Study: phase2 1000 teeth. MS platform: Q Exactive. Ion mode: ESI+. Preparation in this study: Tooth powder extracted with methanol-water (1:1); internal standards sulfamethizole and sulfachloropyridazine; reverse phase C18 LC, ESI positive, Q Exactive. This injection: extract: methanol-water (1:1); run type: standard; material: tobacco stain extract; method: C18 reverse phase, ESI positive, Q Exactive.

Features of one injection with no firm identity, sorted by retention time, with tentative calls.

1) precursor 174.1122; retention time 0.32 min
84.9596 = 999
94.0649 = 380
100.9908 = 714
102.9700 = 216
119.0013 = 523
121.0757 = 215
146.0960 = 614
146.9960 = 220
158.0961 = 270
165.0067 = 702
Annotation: Tentative composition C8H16NO3+. Much of the strong signal is not assigned to this ion.

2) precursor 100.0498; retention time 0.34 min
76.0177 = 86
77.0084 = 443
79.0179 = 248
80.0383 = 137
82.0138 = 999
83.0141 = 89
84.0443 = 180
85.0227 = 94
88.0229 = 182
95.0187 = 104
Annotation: No confident formula. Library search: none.

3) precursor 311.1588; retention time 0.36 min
106.0649 = 29
120.0805 = 24
130.0648 = 99 = C9H8N+ (loss of C6H15NO5)
132.0804 = 131 = C9H10N+ (loss of C6H13NO5)
149.1070 = 49 = C9H13N2+ (loss of C6H10O5)
161.1070 = 221 = C10H13N2+ (loss of C5H10O5)
227.1175 = 37
275.1381 = 103 = C15H19N2O3+ (loss of 2 H2O)
293.1485 = 999 = C15H21N2O4+ (loss of H2O)
311.1586 = 165 = C15H23N2O5+ (precursor)
Annotation: C15H23N2O5+; most likely C15H22N2O5 as [M+H]+. No structure assigned. This scan alone may not settle the call.
Structure candidates for C15H22N2O5 [M+H]+, most likely first: CN(C)c1ccc(C=NC2C(O)OC(CO)C(O)C2O)cc1 (9%) | OC1COC(O)(CN2CCCC2c2cccnc2)C(O)C1O (3%) | not listed (88%)

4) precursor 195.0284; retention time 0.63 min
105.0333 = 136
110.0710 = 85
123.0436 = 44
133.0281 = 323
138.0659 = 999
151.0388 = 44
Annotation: Tentative composition C9H7O5+.

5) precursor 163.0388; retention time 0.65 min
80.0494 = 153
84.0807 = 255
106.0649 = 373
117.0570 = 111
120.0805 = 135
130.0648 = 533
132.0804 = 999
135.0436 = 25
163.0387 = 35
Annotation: Low-mass fragments fit 84.0807 C5H10N+. Possible markers: 84.0807 (lysine or pipecolate immonium). No confident formula. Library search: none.

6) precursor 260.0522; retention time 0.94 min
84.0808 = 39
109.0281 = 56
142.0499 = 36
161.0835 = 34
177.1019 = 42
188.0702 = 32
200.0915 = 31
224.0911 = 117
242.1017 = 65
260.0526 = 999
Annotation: Ion formula C11H11NNaO5+; adduct and structure open. Another ion of the same compound would help confirm this.

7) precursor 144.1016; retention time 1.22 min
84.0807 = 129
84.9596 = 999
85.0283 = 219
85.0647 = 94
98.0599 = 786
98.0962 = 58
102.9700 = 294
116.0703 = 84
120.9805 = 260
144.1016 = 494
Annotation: Ion formula C7H14NO2+; adduct and structure open.

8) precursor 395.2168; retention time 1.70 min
83.0491 = 222 = C5H7O+
95.0487 = 136 = C6H7O+
111.0438 = 847 = C6H7O2+
122.0965 = 107 = C8H12N+
216.1225 = 218 = C10H18NO4+ (loss of C10H13NO2)
219.1486 = 102 = C13H19N2O+ (loss of C7H12O5)
238.1434 = 153 = C13H20NO3+ (loss of C7H11NO3)
267.1698 = 147 = C14H23N2O3+ (loss of C6H8O3)
377.2081 = 290
395.2175 = 999 = C20H31N2O6+ (precursor)
Annotation: C20H31N2O6+; most likely C20H30N2O6 as [M+H]+. No structure assigned.

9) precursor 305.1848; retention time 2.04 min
120.0805 = 177 = C8H10N+ (loss of C9H15NO3)
122.0598 = 85 = C7H8NO+ (loss of C10H17NO2)
132.0805 = 196 = C9H10N+ (loss of C8H15NO3)
149.1071 = 233 = C9H13N2+ (loss of C8H12O3)
226.1796 = 89
259.1797 = 134 = C16H23N2O+ (loss of CH2O2)
287.1383 = 860
287.1744 = 999 = C17H23N2O2+ (loss of H2O)
287.2097 = 171
305.1851 = 393 = C17H25N2O3+ (precursor)
Annotation: C17H25N2O3+; most likely C17H24N2O3 as [M+H]+. No structure assigned.
Structure candidates for C17H24N2O3 [M+H]+, most likely first: O=C(O)CCCCCCC(=O)N1CCCC1c1cccnc1 (in silico) (6%) | CC(CCCCC(=O)N1CCCC1c1cccnc1)C(=O)O (in silico) (5%) | not listed (89%)

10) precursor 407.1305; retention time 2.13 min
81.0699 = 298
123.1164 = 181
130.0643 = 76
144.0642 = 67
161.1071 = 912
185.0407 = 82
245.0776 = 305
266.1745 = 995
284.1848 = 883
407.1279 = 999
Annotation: Losses from the precursor: C6H10O5 to 245.0776. Low-mass fragments fit 161.1071 C10H13N2+, 123.1164 C9H15+, 81.0699 C6H9+. No confident formula. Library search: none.

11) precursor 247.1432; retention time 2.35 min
132.0805 = 30 = C9H10N+ (loss of C5H9NO2)
147.0913 = 27 = C9H11N2+ (loss of C5H8O2)
149.1071 = 280 = C9H13N2+ (loss of C5H6O2)
190.1097 = 6
191.1176 = 16 = C11H15N2O+ (loss of C3H4O)
211.1328 = 7
218.1047 = 292 = C12H14N2O2+•
219.1125 = 136 = C12H15N2O2+ (loss of C2H4)
229.1697 = 27
247.1436 = 999 = C14H19N2O2+ (precursor)
Annotation: Tentative composition C14H19N2O2+.

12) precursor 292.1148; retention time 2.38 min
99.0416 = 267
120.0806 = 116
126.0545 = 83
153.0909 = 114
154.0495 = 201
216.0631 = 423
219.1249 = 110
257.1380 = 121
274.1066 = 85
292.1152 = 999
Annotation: Low-mass fragments fit 154.0495 C7H8NO3+, 153.0909 C9H13O2+, 126.0545 C6H8NO2+, 120.0806 C8H10N+. Possible markers: 120.0806 (phenylalanine immonium). Tentative formulas, best first: C13H19NNaO5+ (73% of fragment height). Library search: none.

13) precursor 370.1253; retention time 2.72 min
84.0803 = 18 = C5H10N+
119.0851 = 11
133.1007 = 10
144.1017 = 20 = C7H14NO2+
232.0970 = 11
268.0934 = 41 = C14H15NNaO3+ (loss of C4H6O3)
308.1905 = 30
312.0830 = 329 = C15H15NNaO5+ (loss of C3H6O)
352.2484 = 12
370.1253 = 999 = C18H21NNaO6+ (precursor)
Annotation: Tentative composition C18H21NNaO6+.

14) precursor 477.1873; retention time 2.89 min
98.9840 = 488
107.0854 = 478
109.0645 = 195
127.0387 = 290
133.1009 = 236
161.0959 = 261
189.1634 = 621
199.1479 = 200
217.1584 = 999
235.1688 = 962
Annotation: Low-mass fragments fit 133.1009 C10H13+, 127.0387 C6H7O3+, 109.0645 C7H9O+, 107.0854 C8H11+. Tentative formulas, best first: C21H34O10P+ (100% of fragment height); C26H30NaO7+ (100% of fragment height). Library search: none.

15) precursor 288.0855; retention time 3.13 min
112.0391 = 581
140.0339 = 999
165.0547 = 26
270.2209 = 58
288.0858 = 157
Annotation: Tentative formulas, best first: C15H14NO5+ (87% of fragment height). If right, neutral C15H13NO5, [M+H]+. Under C15H14NO5+: peaks explained: 140.0339 C6H6NO3+, 112.0391 C5H6NO2+. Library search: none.
